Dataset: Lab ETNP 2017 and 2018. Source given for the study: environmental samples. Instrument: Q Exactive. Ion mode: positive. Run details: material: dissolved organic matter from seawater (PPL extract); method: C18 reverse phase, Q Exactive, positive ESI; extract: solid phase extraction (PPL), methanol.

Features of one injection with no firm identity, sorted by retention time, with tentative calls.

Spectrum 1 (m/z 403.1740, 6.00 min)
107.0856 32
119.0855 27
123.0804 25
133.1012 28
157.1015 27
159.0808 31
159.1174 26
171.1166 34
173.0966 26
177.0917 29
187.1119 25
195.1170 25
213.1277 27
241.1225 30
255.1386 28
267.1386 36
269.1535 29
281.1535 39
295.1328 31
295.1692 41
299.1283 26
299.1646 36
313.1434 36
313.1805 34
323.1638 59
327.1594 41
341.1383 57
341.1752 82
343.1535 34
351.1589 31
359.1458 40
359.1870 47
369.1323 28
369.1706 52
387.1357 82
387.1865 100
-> Likely metal adduct ion.

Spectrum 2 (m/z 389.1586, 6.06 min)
95.0491 3 C6H7O+
135.0806 3 C9H11O+
159.1172 4 C12H15+
161.0961 4 C11H13O+
183.1168 4 C14H15+
189.0907 3 C12H13O2+
209.1329 3 C16H17+
211.1486 3 C16H19+
213.1271 3 C15H17O+
215.1066 3 C14H15O2+
223.1480 4 C17H19+
237.1286 5
255.1386 5 C17H19O2+
265.1222 3 C18H17O2+
269.1539 4 C18H21O2+
279.1375 4 C19H19O2+
279.1747 3
281.1535 3 C19H21O2+
283.1328 5 C18H19O3+
283.1687 4 C19H23O2+
297.1492 6 C19H21O3+ loss of C2H4O4
297.1855 4
307.1324 3 C20H19O3+ loss of CH6O4
325.1433 7 C20H21O4+ loss of CH2O2 + H2O
325.1797 6
327.1583 4 C20H23O4+ loss of CH2O3
329.1762 4
343.1540 9 C20H23O5+ loss of CH2O2
343.1913 6
345.1693 4 C20H25O5+ loss of CO2
353.1373 5
353.1757 6
354.1647 4
371.1480 13
371.1871 8
389.1579 100 C21H25O7+ precursor
-> Ion formula probably C21H25O7+. This scan alone may not settle the call.

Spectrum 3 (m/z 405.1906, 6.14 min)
119.0856 12 C9H11+
145.1013 11 C11H13+
157.1015 12 C12H13+
173.0964 12 C12H13O+
175.1121 11 C12H15O+
183.1172 10 C14H15+
187.1122 10 C13H15O+
195.1172 11 C15H15+
197.1327 11 C15H17+
199.1127 12 C14H15O+
209.1331 11 C16H17+
211.1121 11 C15H15O+
229.1226 11 C15H17O2+
239.1433 12 C17H19O+
253.1239 12
267.1386 13 C18H19O2+
281.1533 14 C19H21O2+
285.1476 13
295.1693 16 C20H23O2+
299.1280 10 C18H19O4+
299.1648 12 C19H23O3+
313.1445 12 C19H21O4+ loss of C3H8O3
313.1808 14 C20H25O3+ loss of C2H4O4
323.1644 20 C21H23O3+ loss of CH6O4
327.1599 10 C20H23O4+ loss of C2H6O3
341.1382 17 C20H21O5+ loss of C2H8O2
341.1757 31 C21H25O4+ loss of CH2O2 + H2O
343.1519 11
345.1712 12
351.1593 11 C22H23O4+ loss of 3 H2O
359.1468 18
359.1872 16
369.1703 20 C22H25O5+ loss of 2 H2O
387.1418 26
387.1805 43 C22H27O6+ loss of H2O
405.1914 100 C22H29O7+ precursor
-> Likely formula C22H28O7 ([M+H]+, ion C22H29O7+).

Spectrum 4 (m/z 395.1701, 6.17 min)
123.0805 22 C8H11O+
133.1013 23 C10H13+
135.0805 26 C9H11O+
145.1016 21 C11H13+
159.1169 26 C12H15+
171.1172 25 C13H15+
173.0964 23 C12H13O+
175.1117 22 C12H15O+
185.1330 22 C14H17+
197.1329 21 C15H17+
203.1068 20 C13H15O2+
211.1118 18 C15H15O+
225.1283 21 C16H17O+
229.1229 22 C15H17O2+
243.1386 29 C16H19O2+
253.1230 21 C17H17O2+
257.1536 22 C17H21O2+
267.1387 21 C18H19O2+
271.1333 37 C17H19O3+
285.1490 42 C18H21O3+
287.1643 19 C18H23O3+
289.1439 21 C17H21O4+
299.1279 19 C18H19O4+ loss of C2H8O4
303.1594 25 C18H23O4+ loss of C2H4O4
313.1435 45 C19H21O4+ loss of CH6O4
313.1797 19
317.1391 24 C18H21O5+ loss of C2H6O3
331.1541 57 C19H23O5+ loss of CH2O2 + H2O
331.1906 18
335.1479 20
341.1381 22 C20H21O5+ loss of 3 H2O
349.1652 40 C19H25O6+ loss of CH2O2
359.1487 43 C20H23O6+ loss of 2 H2O
359.1868 30
377.1574 65
395.1699 100 C20H27O8+ precursor
-> Likely formula C20H26O8 ([M+H]+, ion C20H27O8+).

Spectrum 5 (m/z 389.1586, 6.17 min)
107.0855 4 C8H11+
109.0648 5 C7H9O+
119.0858 4 C9H11+
133.1012 3 C10H13+
135.0806 4 C9H11O+
145.1014 4 C11H13+
157.1015 5 C12H13+
171.1167 4 C13H15+
173.0961 4 C12H13O+
195.1168 3 C15H15+
199.1115 4 C14H15O+
237.1278 4 C17H17O+
239.1438 4 C17H19O+
251.1431 4 C18H19O+
255.1383 5 C17H19O2+
265.1223 4 C18H17O2+
269.1540 5 C18H21O2+
279.1377 4 C19H19O2+
283.1323 5 C18H19O3+
283.1689 4 C19H23O2+
297.1486 6 C19H21O3+ loss of C2H4O4
297.1854 4
307.1684 4
325.1436 8 C20H21O4+ loss of CH2O2 + H2O
325.1802 8
327.1561 7
329.1400 4
343.1534 9 C20H23O5+ loss of CH2O2
343.1885 7
345.1678 5
353.1384 6 C21H21O5+ loss of 2 H2O
353.1756 4
354.1646 3
371.1480 14
371.1864 11
389.1576 100 C21H25O7+ precursor
-> Ion formula probably C21H25O7+. This scan alone may not settle the call.

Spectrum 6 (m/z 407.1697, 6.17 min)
107.0858 10 C8H11+
109.0649 9 C7H9O+
119.0854 10 C9H11+
133.1014 8 C10H13+
145.1013 7 C11H13+
157.1015 8 C12H13+
159.0807 7 C11H11O+
161.0964 7 C11H13O+
171.1169 8 C13H15+
173.0962 8 C12H13O+
177.0912 8 C11H13O2+
187.1114 7 C13H15O+
241.1225 8 C16H17O2+
243.1387 8 C16H19O2+
255.1380 10 C17H19O2+
269.1535 9 C18H21O2+
279.1383 8 C19H19O2+
283.1334 11 C18H19O3+
285.1485 8 C18H21O3+
297.1488 15 C19H21O3+
299.1644 7 C19H23O3+
301.1437 9 C18H21O4+
315.1592 11 C19H23O4+ loss of C2H4O4
325.1477 13
325.1758 14
329.1389 8 C19H21O5+ loss of C2H6O3
343.1540 23 C20H23O5+ loss of CH2O2 + H2O
343.1909 16
345.1680 9
353.1754 8
361.1650 17 C20H25O6+ loss of CH2O2
371.1446 12
371.1899 12
389.1559 29
389.2062 13
407.1681 100 C21H27O8+ precursor
-> Likely formula C21H26O8 ([M+H]+, ion C21H27O8+).

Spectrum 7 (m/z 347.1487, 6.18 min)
107.0854 9 C8H11+
109.0650 7 C7H9O+
119.0856 7 C9H11+
135.0802 7 C9H11O+
145.1012 7 C11H13+
157.1011 9 C12H13+
159.0804 7 C11H11O+
159.1169 8 C12H15+
169.1015 8 C13H13+
171.1166 9 C13H15+
173.0962 7 C12H13O+
183.1173 7 C14H15+
185.1324 8 C14H17+
187.1112 8 C13H15O+
195.1170 7 C15H15+
197.1327 7 C15H17+
199.1122 8 C14H15O+
213.0906 7 C14H13O2+
213.1269 9 C15H17O+
227.1430 9 C16H19O+
239.1429 7 C17H19O+
241.1216 10 C16H17O2+
241.1591 8 C17H21O+
255.1377 15 C17H19O2+ loss of C2H4O4
257.1533 7 C17H21O2+ loss of C2H2O4
269.1532 7 C18H21O2+ loss of CH2O4
273.1485 7 C17H21O3+ loss of C2H2O3
283.1333 13 C18H19O3+ loss of CH2O2 + H2O
283.1693 16
301.1438 17 C18H21O4+ loss of CH2O2
301.1801 11
311.1281 8 C19H19O4+ loss of 2 H2O
311.1641 12
329.1387 21 C19H21O5+ loss of H2O
329.1764 21
347.1475 100 C19H23O6+ precursor
-> Likely formula C19H22O6 ([M+H]+, ion C19H23O6+).
Possible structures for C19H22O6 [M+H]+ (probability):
- Gibberellic acid, C=C1CC23CC1(O)CCC2C12C=CC(O)C(C)(C(=O)O1)C2C3C(=O)O (0.17)
- Ponalactone A, CC(C)C1OC(=O)C=C2C1=CC1OC(=O)C3(C)C(O)C4OC4C2(C)C13 (0.06)
- none of these (0.77)

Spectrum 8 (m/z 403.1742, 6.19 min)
81.0702 4 C6H9+
83.0492 4 C5H7O+
105.0700 4 C8H9+
109.0651 5 C7H9O+
119.0856 5 C9H11+
121.1014 6 C9H13+
133.1009 5 C10H13+
145.1012 5 C11H13+
147.0807 4 C10H11O+
149.0963 4 C10H13O+
157.1013 7 C12H13+
171.1168 5 C13H15+
173.0963 5 C12H13O+
183.1169 5 C14H15+
195.1161 4 C15H15+
201.0910 4 C13H13O2+
211.1113 4 C15H15O+
223.1485 4 C17H19+
225.1281 4 C16H17O+
251.1428 4 C18H19O+
255.1382 4 C17H19O2+
269.1535 5 C18H21O2+
279.1387 5 C19H19O2+
293.1536 5 C20H21O2+
297.1482 5 C19H21O3+
311.1649 7 C20H23O3+ loss of C2H4O4
321.1480 5 C21H21O3+ loss of CH6O4
339.1595 10 C21H23O4+ loss of CH2O2 + H2O
339.1966 5
357.1699 9 C21H25O5+ loss of CH2O2
357.2077 4
362.1656 4
367.1546 9 C22H23O5+ loss of 2 H2O
385.1634 18
385.2043 7
403.1741 100 C22H27O7+ precursor
-> Ion formula probably C22H27O7+. This scan alone may not settle the call.

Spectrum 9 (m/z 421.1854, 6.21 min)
81.0701 10 C6H9+
93.0700 10 C7H9+
95.0856 9 C7H11+
119.0855 11 C9H11+
133.1016 12 C10H13+
159.1171 10 C12H15+
161.0964 10 C11H13O+
171.1175 12 C13H15+
173.0966 12 C12H13O+
183.1169 12 C14H15+
185.0960 9 C13H13O+
187.1117 11 C13H15O+
197.1324 9 C15H17+
199.1112 10 C14H15O+
209.1327 11 C16H17+
227.1066 9 C15H15O2+
229.1233 11 C15H17O2+
241.1220 11 C16H17O2+
269.1538 13 C18H21O2+
283.1330 10 C18H19O3+
283.1690 9 C19H23O2+
297.1489 10 C19H21O3+
311.1642 14 C20H23O3+
315.1590 10 C19H23O4+
321.1473 10
329.1758 14 C20H25O4+ loss of C2H4O4
339.1593 16 C21H23O4+ loss of CH6O4
343.1542 13 C20H23O5+ loss of C2H6O3
357.1699 25 C21H25O5+ loss of CH2O2 + H2O
359.1838 10
367.1529 13
375.1824 16
385.1625 23
385.2039 9
403.1755 30 C22H27O7+ loss of H2O
421.1848 100 C22H29O8+ precursor
-> Likely formula C22H28O8 ([M+H]+, ion C22H29O8+).
Possible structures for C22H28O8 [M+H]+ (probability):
- CC1CC12C(=O)C1=C(C(=O)C2O)C2(C)CCCC(C)(CC(=O)O)C2C(O)C1OC=O (0.10)
- none of these (0.90)

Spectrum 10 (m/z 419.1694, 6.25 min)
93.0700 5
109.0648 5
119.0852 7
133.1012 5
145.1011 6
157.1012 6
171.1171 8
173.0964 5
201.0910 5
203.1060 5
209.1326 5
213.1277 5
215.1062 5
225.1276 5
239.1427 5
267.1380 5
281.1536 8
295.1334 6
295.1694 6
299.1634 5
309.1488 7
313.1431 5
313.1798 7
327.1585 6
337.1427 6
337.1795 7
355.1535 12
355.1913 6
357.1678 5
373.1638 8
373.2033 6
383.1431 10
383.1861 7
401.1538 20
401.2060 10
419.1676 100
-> Precursor loses CH2O2 to 373.1638, CH2O2 + H2O to 355.1535. Small ions: 171.1171 C13H15+, 157.1012 C12H13+, 145.1011 C11H13+, 133.1012 C10H13+, 119.0852 C9H11+, 109.0648 C7H9O+, 93.0700 C7H9+.

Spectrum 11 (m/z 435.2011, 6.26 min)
81.0702 24 C6H9+
95.0856 21 C7H11+
107.0857 25 C8H11+
109.0651 26 C7H9O+
119.0856 28 C9H11+
121.0649 19 C8H9O+
135.0804 24 C9H11O+
145.1012 20 C11H13+
147.0803 21 C10H11O+
151.0753 21 C9H11O2+
157.1015 27 C12H13+
161.0961 22 C11H13O+
171.1172 21 C13H15+
187.1118 25 C13H15O+
199.1122 21 C14H15O+
209.1329 20 C16H17+
215.1074 20 C14H15O2+
225.1278 21 C16H17O+
227.1066 21 C15H15O2+
241.1225 23 C16H17O2+
251.1441 23 C18H19O+
255.1382 21 C17H19O2+
269.1542 22 C18H21O2+
285.1489 19 C18H21O3+
297.1490 25 C19H21O3+
311.1644 24 C20H23O3+
325.1801 21 C21H25O3+
343.1917 21
353.1753 28 C22H25O4+ loss of CH6O4
357.1698 20 C21H25O5+ loss of C2H6O3
371.1864 53 C22H27O5+ loss of CH2O2 + H2O
381.1701 25 C23H25O5+ loss of 3 H2O
399.1809 39 C23H27O6+ loss of 2 H2O
417.1516 42
417.1997 47
435.2070 100
-> Likely formula C23H30O8 ([M+H]+, ion C23H31O8+). This scan alone may not settle the call.

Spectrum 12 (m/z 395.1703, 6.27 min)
107.0856 24 C8H11+
109.0651 22 C7H9O+
119.0854 24 C9H11+
121.1012 24 C9H13+
123.0802 22 C8H11O+
157.1008 23 C12H13+
171.1171 28 C13H15+
187.1128 24 C13H15O+
199.1113 27 C14H15O+
201.0913 24 C13H13O2+
203.1074 22 C13H15O2+
211.1478 22 C16H19+
229.1230 26 C15H17O2+
239.1442 21 C17H19O+
243.1383 37 C16H19O2+
253.1235 23
257.1539 27 C17H21O2+
267.1382 24 C18H19O2+
269.1538 21 C18H21O2+
271.1333 31 C17H19O3+
285.1486 44 C18H21O3+
289.1434 26 C17H21O4+
295.1337 22 C19H19O3+
297.1847 24
299.1281 23 C18H19O4+ loss of C2H8O4
303.1597 35 C18H23O4+ loss of C2H4O4
313.1434 50 C19H21O4+ loss of CH6O4
313.1799 29
317.1387 25 C18H21O5+ loss of C2H6O3
331.1539 69 C19H23O5+ loss of CH2O2 + H2O
331.1911 21
349.1653 39 C19H25O6+ loss of CH2O2
359.1487 60 C20H23O6+ loss of 2 H2O
359.1872 26
377.1584 79
395.1685 100 C20H27O8+ precursor
-> Likely formula C20H26O8 ([M+H]+, ion C20H27O8+).

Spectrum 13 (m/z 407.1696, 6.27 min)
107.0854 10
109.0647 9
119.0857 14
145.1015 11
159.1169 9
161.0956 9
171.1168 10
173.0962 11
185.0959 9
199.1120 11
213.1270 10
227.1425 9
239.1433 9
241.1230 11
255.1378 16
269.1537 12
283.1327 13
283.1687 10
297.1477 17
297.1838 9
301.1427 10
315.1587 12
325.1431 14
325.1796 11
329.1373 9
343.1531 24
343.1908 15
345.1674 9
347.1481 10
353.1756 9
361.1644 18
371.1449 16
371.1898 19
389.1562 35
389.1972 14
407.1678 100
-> Precursor loses CH2O2 to 361.1644, C2H4O2 to 347.1481, CH2O2 + H2O to 343.1531. Small ions: 171.1168 C13H15+, 159.1169 C12H15+, 145.1015 C11H13+, 119.0857 C9H11+, 109.0647 C7H9O+, 107.0854 C8H11+.

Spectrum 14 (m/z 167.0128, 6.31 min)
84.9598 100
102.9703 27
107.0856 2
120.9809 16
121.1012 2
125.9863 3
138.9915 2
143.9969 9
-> Likely inorganic or metal-containing ion.

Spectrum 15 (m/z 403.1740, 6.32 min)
83.0494 3 C5H7O+
93.0700 4 C7H9+
95.0855 3 C7H11+
105.0703 3 C8H9+
109.0649 4 C7H9O+
121.1014 4 C9H13+
131.0859 4 C10H11+
133.1013 4 C10H13+
145.1011 5 C11H13+
147.1164 3 C11H15+
157.1015 3 C12H13+
161.0964 4 C11H13O+
183.1174 3 C14H15+
185.0961 4 C13H13O+
197.1331 4 C15H17+
201.0912 3 C13H13O2+
209.1327 4 C16H17+
211.1482 4 C16H19+
237.1271 4 C17H17O+
241.1223 4 C16H17O2+
269.1540 4 C18H21O2+
279.1384 4 C19H19O2+
293.1539 5 C20H21O2+
311.1638 6 C20H23O3+ loss of C2H4O4
321.1489 4 C21H21O3+ loss of CH6O4
339.1590 9 C21H23O4+ loss of CH2O2 + H2O
341.1733 5
343.1536 4 C20H23O5+ loss of C2H4O2
357.1696 8 C21H25O5+ loss of CH2O2
359.1855 4 C21H27O5+ loss of CO2
362.1656 5
367.1522 6
368.1796 3
385.1638 15 C22H25O6+ loss of H2O
385.2033 5
403.1739 100 C22H27O7+ precursor
-> The ion is C22H27O7+. This scan alone may not settle the call.
